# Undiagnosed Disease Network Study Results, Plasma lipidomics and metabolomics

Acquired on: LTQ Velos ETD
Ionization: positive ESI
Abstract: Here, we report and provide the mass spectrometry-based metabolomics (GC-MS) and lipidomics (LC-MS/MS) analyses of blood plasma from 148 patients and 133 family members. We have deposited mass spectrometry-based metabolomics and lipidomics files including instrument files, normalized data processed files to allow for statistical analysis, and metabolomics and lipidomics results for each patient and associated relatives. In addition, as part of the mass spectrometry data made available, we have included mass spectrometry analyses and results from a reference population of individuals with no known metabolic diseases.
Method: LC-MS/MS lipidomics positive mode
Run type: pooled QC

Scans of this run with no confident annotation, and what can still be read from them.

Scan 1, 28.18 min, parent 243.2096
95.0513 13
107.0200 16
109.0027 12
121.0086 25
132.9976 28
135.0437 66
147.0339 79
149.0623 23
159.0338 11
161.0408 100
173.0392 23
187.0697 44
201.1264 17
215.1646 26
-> Composition C18H27+; not identified further. This scan alone may not settle the call. Some main peaks are unassigned, so the spectrum may be mixed.

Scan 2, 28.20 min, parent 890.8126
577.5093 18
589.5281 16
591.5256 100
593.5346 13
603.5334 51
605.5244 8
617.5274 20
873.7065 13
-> Composition C56H108NO6+; not identified further.

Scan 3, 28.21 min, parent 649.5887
95.0852 9 C7H11+
109.1010 7 C8H13+
135.1168 6 C10H15+
149.1323 6 C11H17+
319.2629 10 C21H35O2+
321.2786 8 C21H37O2+
333.2786 12 C22H37O2+
341.3198 6 C25H41+
347.2940 7 C23H39O2+
361.3098 14 C24H41O2+
373.3094 13 C25H41O2+
387.3253 8 C26H43O2+
441.3724 8 C30H49O2+
649.5908 100 C45H77O2+ (precursor)
-> Tentatively the lipid CE 18:2 (C45H76O2, [M+H]+). Confidence 0.51.

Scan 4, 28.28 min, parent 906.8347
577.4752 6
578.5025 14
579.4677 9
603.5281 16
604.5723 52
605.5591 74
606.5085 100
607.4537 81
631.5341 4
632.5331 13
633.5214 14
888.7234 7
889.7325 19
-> Ion formula probably C57H110NO6+. What was isolated is the M+2 isotope of that ion.

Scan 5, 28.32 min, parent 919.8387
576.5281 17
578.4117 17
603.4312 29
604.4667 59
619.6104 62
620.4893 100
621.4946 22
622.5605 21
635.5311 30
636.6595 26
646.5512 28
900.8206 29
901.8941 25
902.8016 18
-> Ion formula probably C57H111N2O6+. This ion alone may not settle the call.

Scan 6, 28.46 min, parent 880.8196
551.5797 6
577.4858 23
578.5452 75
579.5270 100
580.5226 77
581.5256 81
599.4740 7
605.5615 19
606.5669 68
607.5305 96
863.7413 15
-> Ion formula probably C55H108NO6+. What was isolated is the M+2 isotope of that ion.

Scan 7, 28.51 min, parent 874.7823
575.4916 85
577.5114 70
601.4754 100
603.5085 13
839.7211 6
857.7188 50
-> Ion formula probably C55H104NO6+. Some main peaks are unassigned, so the spectrum may be mixed.

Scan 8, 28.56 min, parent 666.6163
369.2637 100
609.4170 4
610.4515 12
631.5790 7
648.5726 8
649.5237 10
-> Ion formula probably C45H80NO2+. This scan alone may not settle the call.

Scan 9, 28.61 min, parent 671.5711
135.1168 4 C10H15+
147.1164 5 C11H15+
149.1322 6 C11H17+
161.1322 8 C12H17+
303.2289 100 C18H32NaO2+
369.3509 17 C27H45+
671.5723 90 C45H76NaO2+ (precursor)
-> Tentatively the lipid CE 18:2 (C45H76O2, [M+Na]+). Confidence 0.57.

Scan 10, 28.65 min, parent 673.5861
305.2446 68 C18H34NaO2+
369.3510 13 C27H45+
673.5887 100 C45H78NaO2+ (precursor)
-> Likely formula C45H78O2 ([M+Na]+, ion C45H78NaO2+). Class: Steroids and steroid derivatives. Confidence 0.81.

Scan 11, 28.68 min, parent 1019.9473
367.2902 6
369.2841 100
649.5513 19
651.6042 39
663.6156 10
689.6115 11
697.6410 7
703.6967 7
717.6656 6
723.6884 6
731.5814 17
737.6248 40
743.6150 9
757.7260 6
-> Ion formula probably C72H123O2+. This scan alone may not settle the call. Some main peaks are unassigned, so the spectrum may be mixed.

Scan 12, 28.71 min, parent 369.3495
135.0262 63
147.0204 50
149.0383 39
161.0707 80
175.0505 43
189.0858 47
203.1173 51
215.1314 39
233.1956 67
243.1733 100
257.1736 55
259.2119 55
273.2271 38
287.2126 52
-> Ion formula probably C27H45+. This scan alone may not settle the call. Some main peaks are unassigned, so the spectrum may be mixed.

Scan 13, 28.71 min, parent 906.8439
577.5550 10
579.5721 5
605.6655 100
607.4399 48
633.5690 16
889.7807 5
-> Ion formula probably C57H112NO6+.

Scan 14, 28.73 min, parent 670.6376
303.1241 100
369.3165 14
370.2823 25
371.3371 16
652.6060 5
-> Ion formula probably C45H82NO2+. What was isolated is the M+2 isotope of that ion.

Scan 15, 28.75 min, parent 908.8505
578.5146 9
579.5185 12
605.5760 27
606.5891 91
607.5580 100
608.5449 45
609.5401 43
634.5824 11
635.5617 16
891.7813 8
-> Ion formula probably C57H112NO6+. What was isolated is the M+2 isotope of that ion.
